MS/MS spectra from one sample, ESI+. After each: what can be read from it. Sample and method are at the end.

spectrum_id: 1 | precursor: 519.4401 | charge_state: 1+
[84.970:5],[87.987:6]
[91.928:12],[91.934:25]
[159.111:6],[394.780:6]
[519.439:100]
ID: The ion is C31H60NaO4+. Another ion of the same compound would help confirm this. Eluted at 0.1 min.

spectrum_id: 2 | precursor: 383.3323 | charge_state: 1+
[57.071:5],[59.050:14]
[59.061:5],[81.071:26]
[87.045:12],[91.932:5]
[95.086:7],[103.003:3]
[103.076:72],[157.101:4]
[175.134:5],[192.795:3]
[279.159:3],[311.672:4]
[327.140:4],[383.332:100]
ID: Tentative composition C27H43O+. The call may need more than this one scan. Eluted at 0.7 min.

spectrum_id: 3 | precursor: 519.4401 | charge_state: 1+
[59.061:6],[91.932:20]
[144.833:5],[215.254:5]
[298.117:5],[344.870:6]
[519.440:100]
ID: Tentative composition C31H60NaO4+. Another ion of the same compound would help confirm this. Eluted at 0.4 min.

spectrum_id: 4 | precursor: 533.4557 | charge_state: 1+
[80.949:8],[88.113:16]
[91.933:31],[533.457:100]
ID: The ion is C32H62NaO4+. Another ion of the same compound would help confirm this. Eluted at 0.6 min.

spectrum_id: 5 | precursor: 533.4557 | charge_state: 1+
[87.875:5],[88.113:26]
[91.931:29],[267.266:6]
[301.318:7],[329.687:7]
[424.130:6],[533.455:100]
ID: The ion is C32H62NaO4+. Another ion of the same compound would help confirm this. Eluted at 0.5 min.

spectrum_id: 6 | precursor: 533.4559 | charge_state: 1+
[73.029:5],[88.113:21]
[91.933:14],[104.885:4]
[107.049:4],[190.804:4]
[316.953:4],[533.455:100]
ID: The ion is C32H62NaO4+. Another ion of the same compound would help confirm this. Eluted at 0.1 min.

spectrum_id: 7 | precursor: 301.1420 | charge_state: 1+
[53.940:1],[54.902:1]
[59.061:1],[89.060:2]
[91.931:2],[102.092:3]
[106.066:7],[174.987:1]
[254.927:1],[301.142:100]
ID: By mass alone: 106.066 C7H8N+, 89.060 C4H9O2+, 59.061 C2H7N2+. Often a marker: 89.060 (polyethylene glycol unit); isomers are possible. Eluted at 0.7 min.

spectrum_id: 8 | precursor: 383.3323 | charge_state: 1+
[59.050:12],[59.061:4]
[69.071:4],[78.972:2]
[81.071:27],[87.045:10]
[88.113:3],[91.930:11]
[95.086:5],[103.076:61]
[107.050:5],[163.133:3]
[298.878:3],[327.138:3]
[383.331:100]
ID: Tentative composition C27H43O+. The call may need more than this one scan. Eluted at 0.5 min.

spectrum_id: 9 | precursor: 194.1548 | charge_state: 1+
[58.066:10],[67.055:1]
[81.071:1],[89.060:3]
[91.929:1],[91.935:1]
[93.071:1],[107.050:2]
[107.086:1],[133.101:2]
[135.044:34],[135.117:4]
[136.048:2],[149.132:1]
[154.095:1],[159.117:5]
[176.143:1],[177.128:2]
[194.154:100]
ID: Likely formula C12H19NO ([M+H]+, ion C12H20NO+). Eluted at 0.6 min.

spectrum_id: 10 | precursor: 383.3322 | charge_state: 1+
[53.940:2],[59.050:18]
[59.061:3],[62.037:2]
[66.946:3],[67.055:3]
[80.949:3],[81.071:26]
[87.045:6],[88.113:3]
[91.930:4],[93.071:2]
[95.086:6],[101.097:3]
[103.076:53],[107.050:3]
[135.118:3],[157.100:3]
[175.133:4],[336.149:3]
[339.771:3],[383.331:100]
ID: By mass alone: 135.118 C10H15+, 95.086 C7H11+, 88.113 C5H14N+, 87.045 C4H7O2+, 81.071 C6H9+, 59.061 C2H7N2+, 59.050 C3H7O+. Eluted at 0.2 min.

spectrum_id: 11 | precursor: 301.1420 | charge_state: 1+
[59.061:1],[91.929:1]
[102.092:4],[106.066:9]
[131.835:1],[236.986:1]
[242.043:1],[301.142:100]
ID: By mass alone: 106.066 C7H8N+, 59.061 C2H7N2+. Eluted at 0.4 min.

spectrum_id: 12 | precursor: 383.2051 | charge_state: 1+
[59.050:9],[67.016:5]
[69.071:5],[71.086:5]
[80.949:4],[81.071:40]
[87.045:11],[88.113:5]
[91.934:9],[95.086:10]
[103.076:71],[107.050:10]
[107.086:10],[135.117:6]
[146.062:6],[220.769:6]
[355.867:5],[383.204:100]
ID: By mass alone: 135.117 C10H15+, 107.086 C8H11+, 95.086 C7H11+, 88.113 C5H14N+, 87.045 C4H7O2+, 81.071 C6H9+, 71.086 C5H11+, 69.071 C5H9+, 59.050 C3H7O+. Eluted at 0.4 min.

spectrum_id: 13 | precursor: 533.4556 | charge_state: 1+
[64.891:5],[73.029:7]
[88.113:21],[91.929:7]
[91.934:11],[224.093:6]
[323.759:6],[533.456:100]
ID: The ion is C32H62NaO4+. Another ion of the same compound would help confirm this. Eluted at 0.2 min.

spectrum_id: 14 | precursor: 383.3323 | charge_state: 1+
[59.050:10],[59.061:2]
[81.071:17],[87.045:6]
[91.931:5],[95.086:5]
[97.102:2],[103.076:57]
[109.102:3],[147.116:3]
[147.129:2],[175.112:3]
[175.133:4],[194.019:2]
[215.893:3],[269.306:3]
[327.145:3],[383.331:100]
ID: Tentative composition C27H43O+. The call may need more than this one scan. Eluted at 0.4 min.

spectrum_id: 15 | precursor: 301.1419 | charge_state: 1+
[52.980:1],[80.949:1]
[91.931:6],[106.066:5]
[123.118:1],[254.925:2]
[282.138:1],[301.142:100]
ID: By mass alone: 123.118 C9H15+, 106.066 C7H8N+. Eluted at 0.3 min.

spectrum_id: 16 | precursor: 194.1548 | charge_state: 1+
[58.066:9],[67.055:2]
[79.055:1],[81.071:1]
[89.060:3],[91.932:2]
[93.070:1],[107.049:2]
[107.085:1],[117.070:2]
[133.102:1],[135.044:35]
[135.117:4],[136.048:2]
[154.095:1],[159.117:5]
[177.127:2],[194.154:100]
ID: Likely formula C12H19NO ([M+H]+, ion C12H20NO+). Eluted at 0.5 min.

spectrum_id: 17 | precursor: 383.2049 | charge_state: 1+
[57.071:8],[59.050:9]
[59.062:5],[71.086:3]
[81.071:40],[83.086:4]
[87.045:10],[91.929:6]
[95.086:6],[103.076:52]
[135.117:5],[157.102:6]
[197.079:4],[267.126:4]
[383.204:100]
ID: Tentative composition C18H32NaO7+. The call may need more than this one scan. Eluted at 0.6 min.
Fragment ions: 57.071 = C4H9+; 59.050 = C3H7O+; 71.086 = C5H11+; 81.071 = C6H9+; 83.086 = C6H11+; 87.045 = C4H7O2+; 95.086 = C7H11+; 103.076 = C5H11O2+; 135.117 = C10H15+; 157.102 = C12H13+; 197.079 = C8H14NaO4+ (C10H18O3 lost); 383.204 = precursor
Possible structures for C18H32O7 [M+Na]+ (probability): Tributyl citrate, CCCCOC(=O)CC(O)(CC(=O)OCCCC)C(=O)OCCCC 32%; tris(2-methylpropyl) 2-hydroxypropane-1,2,3-tricarboxylate, CC(C)COC(=O)CC(O)(CC(=O)OCC(C)C)C(=O)OCC(C)C 5%; dibutyl 2-(1-butylperoxyethenyl)-2-hydroxybutanedioate, C=C(OOCCCC)C(O)(CC(=O)OCCCC)C(=O)OCCCC 5%; none of these 58%

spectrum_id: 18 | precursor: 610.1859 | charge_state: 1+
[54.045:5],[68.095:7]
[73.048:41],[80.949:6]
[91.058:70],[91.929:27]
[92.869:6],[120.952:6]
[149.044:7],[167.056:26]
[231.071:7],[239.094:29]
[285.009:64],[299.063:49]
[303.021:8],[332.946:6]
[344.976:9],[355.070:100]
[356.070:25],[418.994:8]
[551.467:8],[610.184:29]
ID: Likely siloxane background ion. Eluted at 0.4 min.

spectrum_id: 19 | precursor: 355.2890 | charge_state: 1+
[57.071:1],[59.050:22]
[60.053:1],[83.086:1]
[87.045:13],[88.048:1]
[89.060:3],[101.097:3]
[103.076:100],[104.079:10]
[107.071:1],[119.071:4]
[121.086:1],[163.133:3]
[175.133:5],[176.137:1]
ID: Likely formula C17H36O6 ([M+NH4]+, ion C17H40NO6+). What was isolated is the M+1 isotope of that ion. Eluted at 0.7 min.

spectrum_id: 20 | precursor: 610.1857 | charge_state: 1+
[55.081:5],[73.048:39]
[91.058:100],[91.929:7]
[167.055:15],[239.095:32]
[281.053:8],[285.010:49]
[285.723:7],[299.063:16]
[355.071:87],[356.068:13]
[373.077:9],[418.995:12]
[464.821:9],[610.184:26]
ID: Likely siloxane background ion. Eluted at 0.2 min.

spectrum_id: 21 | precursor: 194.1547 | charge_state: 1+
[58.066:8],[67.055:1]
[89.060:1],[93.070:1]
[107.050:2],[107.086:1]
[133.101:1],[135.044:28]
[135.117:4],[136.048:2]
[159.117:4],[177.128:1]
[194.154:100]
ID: Likely formula C12H19NO ([M+H]+, ion C12H20NO+). Eluted at 0.2 min.

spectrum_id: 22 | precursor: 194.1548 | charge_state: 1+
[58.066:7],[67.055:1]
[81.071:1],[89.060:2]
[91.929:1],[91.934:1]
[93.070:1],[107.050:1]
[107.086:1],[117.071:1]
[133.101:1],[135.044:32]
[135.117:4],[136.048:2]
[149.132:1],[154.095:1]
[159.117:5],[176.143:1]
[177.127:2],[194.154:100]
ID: Likely formula C12H19NO ([M+H]+, ion C12H20NO+). Eluted at 0.8 min.

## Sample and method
Species: Homo sapiens
Mass spectrometer: Q-Exactive
Preparation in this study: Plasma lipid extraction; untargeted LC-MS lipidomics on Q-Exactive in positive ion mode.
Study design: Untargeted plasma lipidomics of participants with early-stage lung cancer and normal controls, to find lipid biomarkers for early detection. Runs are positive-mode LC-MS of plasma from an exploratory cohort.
Method: positive mode LC-MS, Q-Exactive
Clinical group: early-stage lung cancer
Material: plasma
Data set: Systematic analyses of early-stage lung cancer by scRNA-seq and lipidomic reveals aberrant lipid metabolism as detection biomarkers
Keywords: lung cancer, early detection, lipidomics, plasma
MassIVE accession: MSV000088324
